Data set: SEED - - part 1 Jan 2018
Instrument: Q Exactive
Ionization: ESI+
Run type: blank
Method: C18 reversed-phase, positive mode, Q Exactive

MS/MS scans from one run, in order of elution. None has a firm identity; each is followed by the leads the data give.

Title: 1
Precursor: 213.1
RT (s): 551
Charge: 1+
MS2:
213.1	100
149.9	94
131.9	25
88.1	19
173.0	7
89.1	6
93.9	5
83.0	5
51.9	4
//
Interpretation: Likely inorganic or metal-containing ion.

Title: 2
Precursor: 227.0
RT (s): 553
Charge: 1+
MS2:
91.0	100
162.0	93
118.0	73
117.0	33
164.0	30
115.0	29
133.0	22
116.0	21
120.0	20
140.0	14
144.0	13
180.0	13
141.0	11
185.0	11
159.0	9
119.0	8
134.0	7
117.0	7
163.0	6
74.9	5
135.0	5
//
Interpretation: Likely inorganic or metal-containing ion.

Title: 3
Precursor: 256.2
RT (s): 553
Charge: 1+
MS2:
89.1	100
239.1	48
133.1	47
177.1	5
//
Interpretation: [M+NH4]+ of C10H22O6; probably pentaethylene glycol, OCCOCCOCCOCCOCCO or a near isomer.
Ranked candidates for C10H22O6 [M+NH4]+: pentaethylene glycol, OCCOCCOCCOCCOCCO (0.45); other (0.55)

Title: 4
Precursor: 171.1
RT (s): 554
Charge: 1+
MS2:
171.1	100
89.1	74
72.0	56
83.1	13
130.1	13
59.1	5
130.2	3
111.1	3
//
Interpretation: Tentatively 3-Cyclohexyl-1,1-dimethylurea, CN(C)C(=O)NC1CCCCC1 or a related isomer (C9H18N2O, [M+H]+).
Ranked candidates for C9H18N2O [M+H]+: 3-Cyclohexyl-1,1-dimethylurea, CN(C)C(=O)NC1CCCCC1 (0.32); other (0.68)

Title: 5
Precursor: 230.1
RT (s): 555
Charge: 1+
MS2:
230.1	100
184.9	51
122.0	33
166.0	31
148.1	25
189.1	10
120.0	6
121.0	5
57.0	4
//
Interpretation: Best ion formula, uncertain: C12H16N5+. This ion alone may not settle the call.

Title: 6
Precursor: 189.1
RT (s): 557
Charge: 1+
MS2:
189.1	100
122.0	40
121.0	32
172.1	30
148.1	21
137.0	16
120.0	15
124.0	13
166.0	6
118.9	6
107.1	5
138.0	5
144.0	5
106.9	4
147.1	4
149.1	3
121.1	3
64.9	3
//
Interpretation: Best ion formula, uncertain: C10H13N4+. A better scan would help confirm this.

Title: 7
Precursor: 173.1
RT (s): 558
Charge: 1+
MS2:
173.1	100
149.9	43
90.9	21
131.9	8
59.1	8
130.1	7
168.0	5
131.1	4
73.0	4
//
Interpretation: Likely inorganic or metal-containing ion. A better scan would help confirm this.

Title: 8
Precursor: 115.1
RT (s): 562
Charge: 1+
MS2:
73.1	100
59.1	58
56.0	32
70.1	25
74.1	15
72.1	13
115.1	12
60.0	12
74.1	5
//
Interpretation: Likely formula C5H10N2O ([M+H]+, ion C5H11N2O+).
Ranked candidates for C5H10N2O [M+H]+: N-(1-aminopropylidene)acetamide, CCC(N)=NC(C)=O (0.08); N-ethanimidoyl-N-methylacetamide, CC(=N)N(C)C(C)=O (0.05); other (0.87)

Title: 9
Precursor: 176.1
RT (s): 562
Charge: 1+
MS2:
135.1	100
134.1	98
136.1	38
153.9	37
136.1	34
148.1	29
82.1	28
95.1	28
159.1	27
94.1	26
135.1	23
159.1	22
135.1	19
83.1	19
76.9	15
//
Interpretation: Best ion formula, uncertain: C11H14NO+. A better scan would help confirm this.

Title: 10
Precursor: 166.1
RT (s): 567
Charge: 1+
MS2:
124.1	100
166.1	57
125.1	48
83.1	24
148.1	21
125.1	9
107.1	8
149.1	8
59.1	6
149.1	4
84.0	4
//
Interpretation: Likely formula C8H11N3O ([M+H]+, ion C8H12N3O+).
Ranked candidates for C8H11N3O [M+H]+: N-(2,5-dimethylpyrimidin-4-yl)acetamide, CC(=O)Nc1nc(C)ncc1C (in silico) (0.09); CC(=O)Nc1cnc(C)nc1C (in silico) (0.04); CC(=O)Nc1nc(C)cnc1C (in silico) (0.04); other (0.83)

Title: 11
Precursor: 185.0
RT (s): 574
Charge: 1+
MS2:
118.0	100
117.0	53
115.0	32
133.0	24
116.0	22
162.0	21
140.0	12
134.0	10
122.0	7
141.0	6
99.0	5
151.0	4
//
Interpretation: Likely inorganic or metal-containing ion.

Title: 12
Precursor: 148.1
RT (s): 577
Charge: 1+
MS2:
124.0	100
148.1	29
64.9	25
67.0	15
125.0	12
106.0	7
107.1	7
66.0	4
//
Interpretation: Best ion formula, uncertain: C8H10N3+.

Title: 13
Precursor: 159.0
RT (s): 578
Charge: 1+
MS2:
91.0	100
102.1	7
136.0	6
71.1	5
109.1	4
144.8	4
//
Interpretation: Likely inorganic or metal-containing ion.

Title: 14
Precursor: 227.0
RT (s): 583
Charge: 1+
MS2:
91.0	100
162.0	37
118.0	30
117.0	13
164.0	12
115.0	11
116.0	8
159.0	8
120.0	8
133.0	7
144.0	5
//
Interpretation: Likely inorganic or metal-containing ion.

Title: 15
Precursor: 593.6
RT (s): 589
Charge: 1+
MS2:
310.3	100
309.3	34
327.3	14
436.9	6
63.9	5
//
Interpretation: [M+H]+ of C38H76N2O2; probably CCCCCCCCCCCCCCCCCC(=O)NCCNC(=O)CCCCCCCCCCCCCCCCC or a near isomer. Likely class: Fatty Acyls.
Ranked candidates for C38H76N2O2 [M+H]+: CCCCCCCCCCCCCCCCCC(=O)NCCNC(=O)CCCCCCCCCCCCCCCCC (0.75); other (0.25)

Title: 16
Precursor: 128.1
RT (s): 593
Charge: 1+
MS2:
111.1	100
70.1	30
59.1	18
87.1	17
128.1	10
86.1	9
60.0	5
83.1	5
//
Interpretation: Likely formula C6H13N3 ([M+H]+, ion C6H14N3+).
Ranked candidates for C6H13N3 [M+H]+: 2-(2-methyl-4,5-dihydroimidazol-1-yl)ethanamine, CC1=NCCN1CCN (0.23); (2-methyl-1,4,5,6-tetrahydropyrimidin-6-yl)methanamine, CC1=NCCC(CN)N1 (0.06); 2,6-dimethyl-1,4,5,6-tetrahydropyrimidin-4-amine, CC1=NC(N)CC(C)N1 (0.04); other (0.67)
